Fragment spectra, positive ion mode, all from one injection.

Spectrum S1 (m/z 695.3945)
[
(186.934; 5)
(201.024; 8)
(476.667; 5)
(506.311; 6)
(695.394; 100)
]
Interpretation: The ion is C39H60KO8+. This ion alone may not settle the call. RT = 2.7 min Collision energy 30.

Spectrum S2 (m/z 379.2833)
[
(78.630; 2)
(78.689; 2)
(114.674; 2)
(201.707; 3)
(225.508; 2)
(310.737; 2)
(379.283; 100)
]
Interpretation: The ion is C21H40NaO4+. This ion alone may not settle the call. RT = 2.9 min Collision energy 30.

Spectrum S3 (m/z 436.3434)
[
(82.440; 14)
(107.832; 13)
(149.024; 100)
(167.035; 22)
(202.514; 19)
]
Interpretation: Ion C26H46NO4+, likely [M+NH4]+ of C26H42O4; structure open. Likely class: Benzene and substituted derivatives. Confidence 0.97. RT = 2.8 min Collision energy 30.
Peak formulas, by exact mass: 149.024: C8H5O3+; 167.035: C8H7O4+
Possible structures for C26H42O4 [M+NH4]+ (probability): Dinonyl phthalate, CCCCCCCCCOC(=O)c1ccccc1C(=O)OCCCCCCCCC 10%; bis(2-ethylheptyl) benzene-1,2-dicarboxylate, CCCCCC(CC)COC(=O)c1ccccc1C(=O)OCC(CC)CCCCC 5%; Di(2,6-dimethyl-4-heptyl) phthalate, CC(C)CC(CC(C)C)OC(=O)c1ccccc1C(=O)OC(CC(C)C)CC(C)C 5%; dinonan-2-yl benzene-1,3-dicarboxylate, CCCCCCCC(C)OC(=O)c1cccc(C(=O)OC(C)CCCCCCC)c1 4%; none of these 76%

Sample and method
Sample origin: Homo sapiens
Instrument: Thermo Q Exactive Plus Orbitrap
Sample: time: time point 2; method: CSH, positive mode; material: jejunum lumen supernatant; factor: Time point 2
Project: Metabolomics Analysis of Time-Series Gastrointestinal Lumen Samples
